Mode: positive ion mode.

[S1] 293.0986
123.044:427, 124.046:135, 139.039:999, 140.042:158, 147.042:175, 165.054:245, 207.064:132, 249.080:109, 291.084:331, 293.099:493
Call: Small ions: 139.039 C7H7O3+, 123.044 C7H7O2+. It comes off at 1.6 min.

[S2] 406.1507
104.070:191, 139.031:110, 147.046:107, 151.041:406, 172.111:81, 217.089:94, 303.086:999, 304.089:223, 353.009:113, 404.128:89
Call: C20H24NO8+; most likely C20H23NO8 as [M+H]+. No structure assigned. A better scan would help confirm this. It comes off at 1.6 min.
Peaks:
  m/z 104.070 C4H10NO2+
  m/z 172.111 C12H14N+
  m/z 303.086 C16H15O6+
Structure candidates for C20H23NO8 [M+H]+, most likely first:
  O=C(O)CCCNCc1c(O)cc(O)c2c1OC(c1ccc(O)c(O)c1)C(O)C2 (in silico) (16%)
  not listed (84%)

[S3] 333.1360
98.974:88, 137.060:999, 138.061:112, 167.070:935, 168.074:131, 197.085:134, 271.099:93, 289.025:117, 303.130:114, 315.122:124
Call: Best ion formula, uncertain: C18H22ClN2O2+. It comes off at 1.7 min.
Peaks:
  m/z 98.974 C3ClN2+
  m/z 137.060 C8H9O2+
  m/z 197.085 C10H14ClN2+
  m/z 271.099 C16H16ClN2+ loss of C2H6O2

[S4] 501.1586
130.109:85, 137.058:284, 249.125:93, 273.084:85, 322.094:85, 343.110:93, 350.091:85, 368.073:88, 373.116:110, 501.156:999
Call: Best ion formula, uncertain: C20H30NaO13+. A better scan would help confirm this. It comes off at 1.7 min.

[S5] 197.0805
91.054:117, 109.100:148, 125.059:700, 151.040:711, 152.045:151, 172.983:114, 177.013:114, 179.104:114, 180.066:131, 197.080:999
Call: C10H13O4+; most likely C10H12O4 as [M+H]+. No structure assigned. It comes off at 1.8 min.

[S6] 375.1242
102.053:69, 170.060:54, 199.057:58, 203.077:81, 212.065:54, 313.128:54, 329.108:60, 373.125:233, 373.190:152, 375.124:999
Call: No confident match or formula. It comes off at 1.8 min.

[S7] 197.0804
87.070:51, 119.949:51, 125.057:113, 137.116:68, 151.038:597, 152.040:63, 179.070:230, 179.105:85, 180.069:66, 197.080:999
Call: C10H13O4+; most likely C10H12O4 as [M+H]+. No structure assigned. Class: Organooxygen compounds. A better scan would help confirm this. It comes off at 1.8 min.
Peaks:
  m/z 151.038 C8H7O3+ loss of C2H6O
  m/z 179.070 C10H11O3+ loss of H2O
  m/z 197.080 C10H13O4+ precursor
Structure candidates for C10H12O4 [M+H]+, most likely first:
  beta-Hydroxypropiovanillone, COc1cc(C(=O)CCO)ccc1O (11%)
  not listed (89%)

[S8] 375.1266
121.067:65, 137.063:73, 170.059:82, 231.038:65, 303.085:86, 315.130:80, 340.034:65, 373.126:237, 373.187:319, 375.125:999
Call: No annotation. It comes off at 1.8 min.
